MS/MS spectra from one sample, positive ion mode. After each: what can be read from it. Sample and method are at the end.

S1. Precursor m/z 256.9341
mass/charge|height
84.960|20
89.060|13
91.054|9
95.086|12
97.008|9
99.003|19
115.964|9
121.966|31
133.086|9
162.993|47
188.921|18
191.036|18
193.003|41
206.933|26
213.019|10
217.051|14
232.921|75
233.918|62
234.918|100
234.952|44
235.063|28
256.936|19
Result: Reads as inorganic or metal-containing ion. Confidence 0.80. Retention 1.4 min.

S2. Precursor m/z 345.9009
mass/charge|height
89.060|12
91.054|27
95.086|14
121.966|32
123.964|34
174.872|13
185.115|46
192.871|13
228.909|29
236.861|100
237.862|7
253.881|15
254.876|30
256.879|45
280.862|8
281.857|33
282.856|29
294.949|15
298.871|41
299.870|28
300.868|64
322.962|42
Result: Reads as inorganic or metal-containing ion. Confidence 0.80. Retention 1.5 min.

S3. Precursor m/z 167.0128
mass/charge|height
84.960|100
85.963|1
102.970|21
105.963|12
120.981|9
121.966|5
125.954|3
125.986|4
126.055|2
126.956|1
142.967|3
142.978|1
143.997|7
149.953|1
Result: Reads as inorganic or metal-containing ion. Confidence 0.80. Retention 1.5 min.

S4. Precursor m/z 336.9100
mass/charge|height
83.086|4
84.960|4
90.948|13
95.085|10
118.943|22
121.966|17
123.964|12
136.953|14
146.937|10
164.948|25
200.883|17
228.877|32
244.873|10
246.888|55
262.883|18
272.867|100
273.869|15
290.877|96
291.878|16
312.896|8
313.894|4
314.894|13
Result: Reads as inorganic or metal-containing ion. Confidence 0.80. Retention 1.5 min.

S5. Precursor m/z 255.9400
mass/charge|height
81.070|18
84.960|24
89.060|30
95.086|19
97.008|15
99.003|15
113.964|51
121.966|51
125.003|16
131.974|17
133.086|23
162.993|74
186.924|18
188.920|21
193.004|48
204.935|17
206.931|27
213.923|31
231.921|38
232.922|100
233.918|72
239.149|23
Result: Reads as inorganic or metal-containing ion. Confidence 0.80. Retention 1.5 min.

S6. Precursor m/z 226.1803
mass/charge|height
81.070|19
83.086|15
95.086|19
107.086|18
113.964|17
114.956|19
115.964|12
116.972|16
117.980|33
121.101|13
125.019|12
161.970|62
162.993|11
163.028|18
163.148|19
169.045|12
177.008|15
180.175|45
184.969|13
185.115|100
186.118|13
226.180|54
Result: Best ion formula, uncertain: C13H24NO2+. This scan alone may not settle the call. Much of the strong signal is not assigned to this ion. Retention 1.6 min.

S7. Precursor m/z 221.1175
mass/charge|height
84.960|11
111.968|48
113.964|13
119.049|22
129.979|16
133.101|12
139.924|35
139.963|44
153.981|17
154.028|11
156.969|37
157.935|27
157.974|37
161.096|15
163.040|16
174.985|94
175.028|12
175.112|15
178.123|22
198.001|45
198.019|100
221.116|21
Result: Likely formula C13H16O3 ([M+H]+, ion C13H17O3+). Much of the strong signal is not assigned to this ion. Retention 1.6 min.

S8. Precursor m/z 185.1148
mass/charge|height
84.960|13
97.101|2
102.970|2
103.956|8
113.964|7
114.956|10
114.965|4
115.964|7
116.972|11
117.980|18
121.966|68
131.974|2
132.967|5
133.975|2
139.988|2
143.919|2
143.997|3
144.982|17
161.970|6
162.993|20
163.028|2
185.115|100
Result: Reads as inorganic or metal-containing ion. This scan alone may not settle the call. Confidence 0.78. Retention 1.6 min.

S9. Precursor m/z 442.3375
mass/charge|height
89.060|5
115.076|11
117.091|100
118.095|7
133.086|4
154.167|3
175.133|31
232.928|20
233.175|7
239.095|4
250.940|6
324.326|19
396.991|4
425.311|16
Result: [M+NH4]+ of C21H44O8, probably PPG (7), CC(O)COC(C)COC(C)COC(C)COC(C)COC(C)COC(C)CO. Class: Organooxygen compounds. Confidence 0.72. Retention 1.6 min.
Structure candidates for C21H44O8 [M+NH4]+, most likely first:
- 72% PPG (7), CC(O)COC(C)COC(C)COC(C)COC(C)COC(C)COC(C)CO
- 4% CC(O)COCC(C)OCC(C)OCC(C)OCC(C)OCC(C)OCC(C)O
- 24% other
Fragment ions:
- 425.311 C21H45O8+ loss of NH3
- 233.175 C12H25O4+
- 175.133 C9H19O3+
- 133.086 C6H13O3+
- 117.091 C6H13O2+
- 115.076 C6H11O2+
- 89.060 C4H9O2+ (*COC(C)CO)

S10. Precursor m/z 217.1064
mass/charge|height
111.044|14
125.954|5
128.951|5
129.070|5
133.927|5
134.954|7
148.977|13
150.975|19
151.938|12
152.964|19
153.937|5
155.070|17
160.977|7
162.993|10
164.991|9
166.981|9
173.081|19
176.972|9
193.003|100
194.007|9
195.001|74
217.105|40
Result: Ion formula C10H17O5+; adduct and structure open. This scan alone may not settle the call. Much of the strong signal is not assigned to this ion. Retention 1.6 min.

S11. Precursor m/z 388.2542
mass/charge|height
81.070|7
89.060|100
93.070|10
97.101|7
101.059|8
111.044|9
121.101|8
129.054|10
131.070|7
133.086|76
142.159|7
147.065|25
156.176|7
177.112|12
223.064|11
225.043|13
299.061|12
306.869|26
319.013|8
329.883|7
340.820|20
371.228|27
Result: [M+NH4]+ of C16H34O9, probably Octaethylene glycol, OCCOCCOCCOCCOCCOCCOCCOCCO. Confidence 0.83. Retention 1.6 min.
Structure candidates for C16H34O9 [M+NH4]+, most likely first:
- 83% Octaethylene glycol, OCCOCCOCCOCCOCCOCCOCCOCCO
- 17% other
Fragment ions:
- 371.228 C16H35O9+ loss of NH3
- 177.112 C8H17O4+ (*CCOCCOCCOCCO)
- 156.176 C10H22N+
- 147.065 C6H11O4+
- 133.086 C6H13O3+ (*CCOCCOCCO)
- 131.070 C6H11O3+
- 129.054 C6H9O3+
- 121.101 C9H13+
- 111.044 C6H7O2+
- 101.059 C5H9O2+
- 97.101 C7H13+
- 93.070 C7H9+
- 89.060 C4H9O2+ (*CCOCCO)
- 81.070 C6H9+

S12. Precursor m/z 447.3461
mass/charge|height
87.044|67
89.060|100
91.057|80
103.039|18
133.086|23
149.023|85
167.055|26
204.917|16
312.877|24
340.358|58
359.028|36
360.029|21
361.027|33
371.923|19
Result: Best ion formula, uncertain: C28H47O4+. Retention 1.6 min.

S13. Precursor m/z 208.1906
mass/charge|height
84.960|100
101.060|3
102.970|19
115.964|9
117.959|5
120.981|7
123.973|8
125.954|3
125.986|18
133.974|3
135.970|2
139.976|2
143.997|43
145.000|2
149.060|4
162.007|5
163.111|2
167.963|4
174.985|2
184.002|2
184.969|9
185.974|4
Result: Best ion formula, uncertain: C10H26NO3+. This spectrum alone may not be enough to confirm it. Much of the strong signal is not assigned to this ion. Retention 1.6 min.

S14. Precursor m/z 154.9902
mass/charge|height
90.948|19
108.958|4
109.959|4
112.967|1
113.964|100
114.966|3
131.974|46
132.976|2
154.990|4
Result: Reads as inorganic or metal-containing ion. Confidence 0.80. Retention 1.6 min.

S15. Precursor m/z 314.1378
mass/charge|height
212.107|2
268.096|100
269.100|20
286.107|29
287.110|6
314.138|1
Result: [M+H]+ of C18H19NO4, probably Coumarin 314, CCOC(=O)c1cc2cc3c4c(c2oc1=O)CCCN4CCC3. Class: Coumarins and derivatives. Confidence 0.72. Retention 1.7 min.
Structure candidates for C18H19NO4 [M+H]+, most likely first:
- 72% Coumarin 314, CCOC(=O)c1cc2cc3c4c(c2oc1=O)CCCN4CCC3
- 28% other
Fragment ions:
- 314.138 C18H20NO4+ precursor
- 286.107 C16H16NO4+ loss of C2H4
- 268.096 C16H14NO3+ loss of C2H6O

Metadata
Acquired on: Q Exactive
This injection: run type: blank
Project: ONR RatStudy
Keywords: Sleep Deprivation
